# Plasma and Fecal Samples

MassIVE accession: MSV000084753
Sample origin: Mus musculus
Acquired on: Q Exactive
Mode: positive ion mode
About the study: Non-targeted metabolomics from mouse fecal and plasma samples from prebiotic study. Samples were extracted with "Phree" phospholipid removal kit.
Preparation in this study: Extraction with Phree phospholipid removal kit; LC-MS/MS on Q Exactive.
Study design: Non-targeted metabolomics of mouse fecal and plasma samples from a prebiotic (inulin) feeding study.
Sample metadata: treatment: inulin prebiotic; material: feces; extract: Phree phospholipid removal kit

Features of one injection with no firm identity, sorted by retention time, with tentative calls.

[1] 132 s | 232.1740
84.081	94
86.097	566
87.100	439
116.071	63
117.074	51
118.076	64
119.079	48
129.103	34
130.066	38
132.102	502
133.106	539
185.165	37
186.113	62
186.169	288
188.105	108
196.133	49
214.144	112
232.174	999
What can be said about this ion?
Composition C11H23N2O3+; not identified further. The selected precursor is its M+1 isotope peak.

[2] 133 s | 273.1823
84.081	91	C5H10N+
86.097	132	C5H12N+
89.043	40
105.070	96	C8H9+
116.071	120	C5H10NO2+
125.071	115	C6H9N2O+
129.102	102	C6H13N2O+
167.082	57
168.066	35
178.146	31
181.097	127
195.149	601	C11H19N2O+ loss of C2H6O3
207.149	117	C12H19N2O+ loss of CH6O3
209.165	41	C12H21N2O+ loss of CH2O2 + H2O
225.160	285	C12H21N2O2+ loss of CH4O2
237.160	399	C13H21N2O2+ loss of 2 H2O
255.171	966	C13H23N2O3+ loss of H2O
273.182	999	precursor
Which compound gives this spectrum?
Best ion formula, uncertain: C13H25N2O4+. Estimated probability 0.75.

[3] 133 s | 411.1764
86.097	109	C5H12N+
114.055	167	C5H8NO2+
116.071	310	C5H10NO2+
136.076	189	C8H10NO+
179.034	105	C9H7O4+
214.086	162	C13H12NO2+
232.097	118	C13H14NO3+
250.108	999	C13H16NO4+
251.103	196	C12H15N2O4+
279.134	174	C14H19N2O4+
298.100	177
316.103	108	C13H18NO8+ loss of C6H9N
357.145	580	C19H21N2O5+ loss of 3 H2O
358.113	164
375.155	532	C19H23N2O6+ loss of 2 H2O
376.123	116
393.166	349	C19H25N2O7+ loss of H2O
411.178	295	precursor
Best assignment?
Best ion formula, uncertain: C19H27N2O8+. Estimated probability 0.58.
Possible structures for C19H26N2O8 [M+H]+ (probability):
  O=C(O)C1CCCN1C(=O)C(Cc1ccc(O)cc1)NCC1(O)OCC(O)C1O (in silico) (15%)
  other (85%)

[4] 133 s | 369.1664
84.081	52	C5H10N+
96.081	40
99.056	51	C4H7N2O+
120.081	75	C8H10N+
122.060	467	C7H8NO+
124.076	132	C7H10NO+
137.046	44
140.071	98	C7H10NO2+
158.081	204	C7H12NO3+
166.086	130	C9H12NO2+
237.123	61	C12H17N2O3+
244.097	62	C14H14NO3+
247.108	52	C13H15N2O3+
269.129	166	C16H17N2O2+
287.140	53	C16H19N2O3+ loss of CH6O4
315.134	999	C17H19N2O4+ loss of 3 H2O
333.145	63	C17H21N2O5+ loss of 2 H2O
351.155	70	C17H23N2O6+ loss of H2O
What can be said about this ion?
Best ion formula, uncertain: C17H25N2O7+. Estimated probability 0.59.

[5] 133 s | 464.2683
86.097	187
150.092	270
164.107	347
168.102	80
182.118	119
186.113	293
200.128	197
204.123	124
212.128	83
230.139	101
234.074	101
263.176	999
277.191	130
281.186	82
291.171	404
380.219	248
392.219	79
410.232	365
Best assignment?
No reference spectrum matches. No formula scored well. Low-mass fragments fit 150.092 C9H12NO+, 86.097 C5H12N+. Possible markers: 86.097 (leucine or isoleucine immonium).

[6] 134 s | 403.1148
84.082	69	C5H10N+
86.097	66	C5H12N+
134.097	83	C9H12N+
150.055	71	C8H8NO2+
152.071	97	C8H10NO2+
162.055	854	C9H8NO2+
178.050	183	C9H8NO3+
181.050	87	C9H9O4+
198.076	185	C9H12NO4+
204.066	113	C11H10NO3+
280.085	148	C16H12N2O3+•
294.076	136	C17H12NO4+
321.087	113	C18H13N2O4+ loss of CH6O4
322.071	179	C18H12NO5+ loss of CH7NO3
339.098	999	C18H15N2O5+ loss of CH2O2 + H2O
357.108	97	C18H17N2O6+ loss of CH2O2
385.104	127	C19H17N2O7+ loss of H2O
403.114	483	precursor
Which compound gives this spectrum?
Likely formula C19H18N2O8 ([M+H]+, ion C19H19N2O8+). Class: Carboxylic acids and derivatives. Estimated probability 0.75.

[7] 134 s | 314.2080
116.071	999	C5H10NO2+
171.149	584	C9H19N2O+
199.144	241	C10H19N2O2+
215.139	31
314.209	40	precursor
What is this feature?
Tentatively Val-Val-Pro, CC(C)C(N)C(=O)NC(C(=O)N1CCCC1C(=O)O)C(C)C or a related isomer (C15H27N3O4, [M+H]+). Class: Carboxylic acids and derivatives. Estimated probability 0.68.
Possible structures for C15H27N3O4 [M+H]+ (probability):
  Val-Val-Pro, CC(C)C(N)C(=O)NC(C(=O)N1CCCC1C(=O)O)C(C)C (68%)
  other (32%)

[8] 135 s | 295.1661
84.045	62	C4H6NO+
86.097	999	C5H12N+
120.081	177	C8H10N+
136.076	41	C8H10NO+
165.055	38
166.086	145	C9H12NO2+
182.081	85	C9H12NO3+
206.118	69	C12H16NO2+ loss of C3H7NO2
231.113	99	C13H15N2O2+ loss of C2H8O2
277.118	72
295.165	72	precursor
Which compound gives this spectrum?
Tentatively H-Leu-Tyr-OH, CC(C)CC(N)C(=O)NC(Cc1ccc(O)cc1)C(=O)O or a related isomer (C15H22N2O4, [M+H]+). Class: Carboxylic acids and derivatives. Estimated probability 0.56.
Possible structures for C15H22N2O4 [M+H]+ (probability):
  H-Leu-Tyr-OH, CC(C)CC(N)C(=O)NC(Cc1ccc(O)cc1)C(=O)O (56%)
  Ile-Tyr, CCC(C)C(N)C(=O)NC(Cc1ccc(O)cc1)C(=O)O (11%)
  other (33%)

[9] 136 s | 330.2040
84.081	65	C5H10N+
86.097	592	C5H12N+
99.045	31
116.071	999	C5H10NO2+
129.103	47	C6H13N2O+
142.123	169	C8H16NO+
152.107	40	C9H14NO+
183.149	54	C10H19N2O+
187.144	303	C9H19N2O2+
199.108	41	C9H15N2O3+
211.144	54	C11H19N2O2+
215.139	266	C10H19N2O3+
217.119	450	C9H17N2O4+
227.103	67	C10H15N2O4+
312.193	54	C15H26N3O4+ loss of H2O
330.208	96
Identity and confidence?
Tentatively Ile-Thr-Pro, CCC(C)C(N)C(=O)NC(C(=O)N1CCCC1C(=O)O)C(C)O or a related isomer (C15H27N3O5, [M+H]+). Class: Carboxylic acids and derivatives. Estimated probability 0.53.
Possible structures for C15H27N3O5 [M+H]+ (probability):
  Ile-Thr-Pro, CCC(C)C(N)C(=O)NC(C(=O)N1CCCC1C(=O)O)C(C)O (25%)
  Leu-Thr-Pro, CC(C)CC(N)C(=O)NC(C(=O)N1CCCC1C(=O)O)C(C)O (13%)
  other (62%)

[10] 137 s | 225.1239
161.108	397	C10H13N2+ loss of CH2O2 + H2O
193.134	47
207.113	999	C11H15N2O2+ loss of H2O
225.124	268	precursor
Identity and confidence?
Likely formula C11H16N2O3 ([M+H]+, ion C11H17N2O3+). This scan alone may not settle the call. Estimated probability 0.79.

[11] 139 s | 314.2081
116.071	999	C5H10NO2+
171.149	589	C9H19N2O+
199.144	248	C10H19N2O2+
215.139	45	C10H19N2O3+ loss of C5H9NO
Which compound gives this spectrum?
Tentatively Val-Val-Pro, CC(C)C(N)C(=O)NC(C(=O)N1CCCC1C(=O)O)C(C)C or a related isomer (C15H27N3O4, [M+H]+). Class: Carboxylic acids and derivatives. Estimated probability 0.68.
Possible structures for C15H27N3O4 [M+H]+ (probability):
  Val-Val-Pro, CC(C)C(N)C(=O)NC(C(=O)N1CCCC1C(=O)O)C(C)C (68%)
  other (32%)

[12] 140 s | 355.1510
81.034	58	C5H5O+
84.081	59	C5H10N+
85.040	145	C3H5N2O+
108.045	290	C6H6NO+
110.061	47	C6H8NO+
116.071	61	C5H10NO2+
120.081	148	C8H10N+
136.040	53	C7H6NO2+
152.071	137	C8H10NO2+
154.050	65	C7H8NO3+
166.086	130	C9H12NO2+
170.081	75	C8H12NO3+
177.103	54	C10H13N2O+
223.108	68	C11H15N2O3+
255.113	402	C15H15N2O2+
301.119	999	C16H17N2O4+ loss of 3 H2O
307.165	61
319.129	83	C16H19N2O5+ loss of 2 H2O
What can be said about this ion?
Likely formula C16H22N2O7 ([M+H]+, ion C16H23N2O7+). Class: Carboxylic acids and derivatives. Estimated probability 0.86.

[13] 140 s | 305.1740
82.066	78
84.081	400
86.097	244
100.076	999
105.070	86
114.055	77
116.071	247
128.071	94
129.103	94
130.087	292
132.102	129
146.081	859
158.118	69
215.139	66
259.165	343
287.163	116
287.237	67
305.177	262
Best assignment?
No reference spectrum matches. No formula scored well. Losses from the precursor: H2O to 287.163. Low-mass fragments fit 158.118 C8H16NO2+, 132.102 C6H14NO2+, 130.087 C6H12NO2+, 129.103 C6H13N2O+, 128.071 C6H10NO2+, 116.071 C5H10NO2+, 114.055 C5H8NO2+, 105.070 C8H9+, 100.076 C5H10NO+, 86.097 C5H12N+, 84.081 C5H10N+, 82.066 C5H8N+. Possible markers: 86.097 (leucine or isoleucine immonium), 84.081 (lysine or pipecolate immonium).

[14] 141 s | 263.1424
86.097	999	C5H12N+
104.053	45	C4H10NS+
133.032	53	C5H9O2S+
144.081	40
145.084	43
146.060	56
150.059	218	C5H12NO2S+
160.095	46
169.134	45	C9H17N2O+ loss of C2H6O2S
188.071	97
245.139	30
246.096	72
263.140	262	precursor
Best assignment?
Likely Leu-met, CSCCC(NC(=O)C(N)CC(C)C)C(=O)O or a close isomer (C11H22N2O3S, [M+H]+). Class: Carboxylic acids and derivatives. Estimated probability 0.72.
Possible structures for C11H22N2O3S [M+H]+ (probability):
  Leu-met, CSCCC(NC(=O)C(N)CC(C)C)C(=O)O (38%)
  H-Ile-Met-OH, CCC(C)C(N)C(=O)NC(CCSC)C(=O)O (6%)
  other (56%)

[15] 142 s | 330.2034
84.081	57	C5H10N+
86.097	564	C5H12N+
99.044	30
116.071	999	C5H10NO2+
129.103	46	C6H13N2O+
142.123	164	C8H16NO+
152.107	49	C9H14NO+
182.081	38
183.149	56	C10H19N2O+
187.144	307	C9H19N2O2+
199.108	39
211.145	49	C11H19N2O2+
215.139	251	C10H19N2O3+
217.119	401	C9H17N2O4+
227.103	65	C10H15N2O4+
312.193	50	C15H26N3O4+ loss of H2O
330.207	127
Which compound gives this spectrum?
Tentatively Ile-Thr-Pro, CCC(C)C(N)C(=O)NC(C(=O)N1CCCC1C(=O)O)C(C)O or a related isomer (C15H27N3O5, [M+H]+). Class: Carboxylic acids and derivatives. Estimated probability 0.53.
Possible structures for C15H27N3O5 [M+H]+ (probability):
  Ile-Thr-Pro, CCC(C)C(N)C(=O)NC(C(=O)N1CCCC1C(=O)O)C(C)O (25%)
  Leu-Thr-Pro, CC(C)CC(N)C(=O)NC(C(=O)N1CCCC1C(=O)O)C(C)O (13%)
  other (62%)

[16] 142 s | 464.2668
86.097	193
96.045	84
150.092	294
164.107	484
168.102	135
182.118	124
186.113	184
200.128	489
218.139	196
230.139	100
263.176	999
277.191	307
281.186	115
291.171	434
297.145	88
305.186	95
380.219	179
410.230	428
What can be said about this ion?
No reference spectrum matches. No formula scored well. Low-mass fragments fit 150.092 C9H12NO+, 96.045 C5H6NO+, 86.097 C5H12N+. Possible markers: 86.097 (leucine or isoleucine immonium).

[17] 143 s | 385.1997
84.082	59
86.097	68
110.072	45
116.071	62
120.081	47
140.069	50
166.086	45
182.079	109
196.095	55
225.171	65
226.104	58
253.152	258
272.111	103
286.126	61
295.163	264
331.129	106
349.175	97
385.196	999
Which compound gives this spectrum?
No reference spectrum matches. No formula scored well. Low-mass fragments fit 120.081 C8H10N+, 116.071 C5H10NO2+, 86.097 C5H12N+, 84.082 C5H10N+. Possible markers: 120.081 (phenylalanine immonium), 86.097 (leucine or isoleucine immonium), 84.082 (lysine or pipecolate immonium).

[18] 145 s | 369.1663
84.081	47	C5H10N+
96.081	35
99.056	62	C4H7N2O+
120.081	79	C8H10N+
122.060	428	C7H8NO+
124.076	130	C7H10NO+
140.071	86	C7H10NO2+
158.081	168	C7H12NO3+
166.086	130	C9H12NO2+
198.092	34
237.123	54	C12H17N2O3+
244.097	62	C14H14NO3+
247.108	60	C13H15N2O3+
269.129	169	C16H17N2O2+
287.139	69	C16H19N2O3+ loss of CH6O4
315.134	999	C17H19N2O4+ loss of 3 H2O
333.144	70	C17H21N2O5+ loss of 2 H2O
351.154	58	C17H23N2O6+ loss of H2O
Which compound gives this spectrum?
Best ion formula, uncertain: C17H25N2O7+. Estimated probability 0.59.

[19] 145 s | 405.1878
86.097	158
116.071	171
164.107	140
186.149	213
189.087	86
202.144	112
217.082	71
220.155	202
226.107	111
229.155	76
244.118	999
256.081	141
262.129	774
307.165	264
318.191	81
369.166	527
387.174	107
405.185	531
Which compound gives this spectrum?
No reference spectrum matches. Ranked ion formulas (unconfirmed): C17H29N2O9+ (score 0.64, explains 96%). The first would be C17H28N2O9 as [M+H]+. Under C17H29N2O9+: peaks explained: 369.166 C17H25N2O7+, 318.191 C15H28NO6+, 307.165 C16H23N2O4+, 262.129 C11H20NO6+, 256.081 C11H14NO6+, 244.118 C11H18NO5+, 229.155 C11H21N2O3+, 226.107 C11H16NO4+, 220.155 C10H22NO4+, 217.082 C8H13N2O5+, 202.144 C10H20NO3+, 189.087 C7H13N2O4+, 186.149 C10H20NO2+, 164.107 C10H14NO+, 116.071 C5H10NO2+, 86.097 C5H12N+. Losses from the precursor: 2 H2O to 369.166.

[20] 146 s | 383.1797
84.081	64	C5H10N+
86.097	43	C5H12N+
110.072	34
120.081	42	C8H10N+
138.053	187	C5H9NNaO2+
154.084	62	C6H13NNaO2+
171.051	51	C4H11O7+
173.129	66	C8H17N2O2+
174.133	45
192.063	32	C8H11NNaO3+
196.095	148	C8H15NNaO3+
206.079	33	C9H13NNaO3+
240.121	76	C10H19NNaO4+
251.137	388	C11H20N2NaO3+
286.126	145	C11H21NNaO6+ loss of C5H7NO
293.147	222	C13H22N2NaO4+ loss of C3H6O3
347.158	178
383.179	999	precursor
What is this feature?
Likely formula C16H28N2O7 ([M+Na]+, ion C16H28N2NaO7+). Estimated probability 0.87.

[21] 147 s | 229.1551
86.097	514	C5H12N+
116.071	999	C5H10NO2+
130.087	48	C6H12NO2+ loss of C5H9NO
229.155	153	precursor
What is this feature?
Tentatively H-Ile-Pro-OH, CCC(C)C(N)C(=O)N1CCCC1C(=O)O or a related isomer (C11H20N2O3, [M+H]+). Class: Carboxylic acids and derivatives. Estimated probability 0.51.
Possible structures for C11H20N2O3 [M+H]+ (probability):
  H-Ile-Pro-OH, CCC(C)C(N)C(=O)N1CCCC1C(=O)O (18%)
  Leucylproline, CC(C)CC(N)C(=O)N1CCCC1C(=O)O (14%)
  other (68%)

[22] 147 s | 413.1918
84.081	40	C5H10N+
86.097	29	C5H12N+
96.045	26	C5H6NO+
116.071	27	C5H10NO2+
138.053	128	C5H9NNaO2+
143.032	41	C4H8NaO4+
154.084	41	C6H13NNaO2+
196.095	100	C8H15NNaO3+
201.060	36	C5H13O8+
234.111	30	C11H17NNaO3+
236.126	31	C11H19NNaO3+
251.137	270	C11H20N2NaO3+
270.131	107	C11H21NNaO5+
293.147	163	C13H22N2NaO4+
315.136	24
316.137	123	C12H23NNaO7+ loss of C5H7NO
377.169	163
413.190	999	precursor
Which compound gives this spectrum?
Best ion formula, uncertain: C17H30N2NaO8+. Estimated probability 0.56.

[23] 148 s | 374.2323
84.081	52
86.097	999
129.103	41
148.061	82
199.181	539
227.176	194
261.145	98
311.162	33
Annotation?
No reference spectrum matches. No formula scored well. Low-mass fragments fit 86.097 C5H12N+, 84.081 C5H10N+. Possible markers: 86.097 (leucine or isoleucine immonium).

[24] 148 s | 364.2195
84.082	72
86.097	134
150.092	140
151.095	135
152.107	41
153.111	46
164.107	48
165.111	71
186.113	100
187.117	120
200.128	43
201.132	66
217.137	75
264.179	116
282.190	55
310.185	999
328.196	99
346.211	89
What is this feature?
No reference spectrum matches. No formula scored well. Low-mass fragments fit 150.092 C9H12NO+, 86.097 C5H12N+, 84.082 C5H10N+.

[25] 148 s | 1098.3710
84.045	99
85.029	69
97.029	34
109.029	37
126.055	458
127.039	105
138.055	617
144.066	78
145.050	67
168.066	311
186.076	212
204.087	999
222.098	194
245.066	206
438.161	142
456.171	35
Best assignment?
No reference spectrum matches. No formula scored well. Low-mass fragments fit 144.066 C6H10NO3+, 138.055 C7H8NO2+, 127.039 C6H7O3+, 126.055 C6H8NO2+, 85.029 C4H5O2+, 84.045 C4H6NO+.
